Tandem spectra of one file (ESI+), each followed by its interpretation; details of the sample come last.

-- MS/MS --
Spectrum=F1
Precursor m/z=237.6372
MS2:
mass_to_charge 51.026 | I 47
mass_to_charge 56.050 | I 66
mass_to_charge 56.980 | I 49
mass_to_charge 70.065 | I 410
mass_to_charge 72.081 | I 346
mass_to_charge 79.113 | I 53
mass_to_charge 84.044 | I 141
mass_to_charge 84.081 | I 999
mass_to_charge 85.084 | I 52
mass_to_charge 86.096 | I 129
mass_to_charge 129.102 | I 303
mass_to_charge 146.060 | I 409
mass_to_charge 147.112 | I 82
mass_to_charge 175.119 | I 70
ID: No confident formula. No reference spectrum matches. Elutes at 1.1 min.

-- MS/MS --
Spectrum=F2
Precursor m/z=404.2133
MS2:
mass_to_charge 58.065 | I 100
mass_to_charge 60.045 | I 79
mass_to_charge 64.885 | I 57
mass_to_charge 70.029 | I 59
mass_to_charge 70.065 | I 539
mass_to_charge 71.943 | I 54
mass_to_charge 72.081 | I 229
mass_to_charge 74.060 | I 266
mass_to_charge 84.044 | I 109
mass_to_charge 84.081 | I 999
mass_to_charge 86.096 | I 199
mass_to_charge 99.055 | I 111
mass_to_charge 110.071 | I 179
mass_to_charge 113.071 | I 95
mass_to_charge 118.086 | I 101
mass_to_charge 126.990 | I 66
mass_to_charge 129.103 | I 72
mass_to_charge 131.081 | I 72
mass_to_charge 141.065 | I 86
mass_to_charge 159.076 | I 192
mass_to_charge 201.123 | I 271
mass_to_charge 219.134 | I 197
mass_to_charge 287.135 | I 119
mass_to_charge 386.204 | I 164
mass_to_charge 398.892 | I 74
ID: Ion C16H30N5O7+, likely [M+H]+ of C16H29N5O7; structure open. This scan alone may not settle the call. Estimated probability 0.84. Elutes at 1.3 min.
Assigned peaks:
386.204 = C16H28N5O6+ loss of H2O
287.135 = C11H19N4O5+ loss of C5H11NO2
219.134 = C9H19N2O4+ loss of C7H11N3O3
201.123 = C9H17N2O3+
159.076 = C6H11N2O3+
141.065 = C6H9N2O2+
131.081 = C5H11N2O2+
129.103 = C6H13N2O+
118.086 = C5H12NO2+
113.071 = C5H9N2O+
110.071 = C5H8N3+
99.055 = C4H7N2O+
86.096 = C5H12N+
84.081 = C5H10N+
84.044 = C4H6NO+
74.060 = C3H8NO+
72.081 = C4H10N+
70.065 = C4H8N+
70.029 = C3H4NO+
60.045 = C2H6NO+
58.065 = C3H8N+

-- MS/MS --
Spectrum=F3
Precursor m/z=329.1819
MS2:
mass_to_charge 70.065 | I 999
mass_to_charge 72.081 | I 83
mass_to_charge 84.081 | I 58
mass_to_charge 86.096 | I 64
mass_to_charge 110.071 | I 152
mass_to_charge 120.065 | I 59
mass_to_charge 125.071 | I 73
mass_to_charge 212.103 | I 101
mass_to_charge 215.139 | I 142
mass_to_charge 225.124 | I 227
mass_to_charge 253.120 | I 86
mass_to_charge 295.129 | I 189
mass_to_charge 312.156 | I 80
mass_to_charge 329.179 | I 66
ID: Tentatively Asn-Pro-Val, CC(C)C(NC(=O)C1CCCN1C(=O)C(N)CC(N)=O)C(=O)O or a related isomer (C14H24N4O5, [M+H]+). Estimated probability 0.70. Elutes at 1.5 min.
Assigned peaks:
329.179 = C14H25N4O5+ precursor
312.156 = C14H22N3O5+ loss of NH3
225.124 = C11H17N2O3+ loss of C3H8N2O2
215.139 = C10H19N2O3+ loss of C4H6N2O2
212.103 = C9H14N3O3+ loss of C5H11NO2
125.071 = C6H9N2O+
120.065 = C4H10NO3+
110.071 = C5H8N3+
86.096 = C5H12N+
84.081 = C5H10N+
72.081 = C4H10N+
70.065 = C4H8N+
Possible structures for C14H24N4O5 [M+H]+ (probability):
Asn-Pro-Val, CC(C)C(NC(=O)C1CCCN1C(=O)C(N)CC(N)=O)C(=O)O, p=0.70
something else, p=0.30

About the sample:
Organism: Homo sapiens
Mass spectrometer: Q Exactive
Run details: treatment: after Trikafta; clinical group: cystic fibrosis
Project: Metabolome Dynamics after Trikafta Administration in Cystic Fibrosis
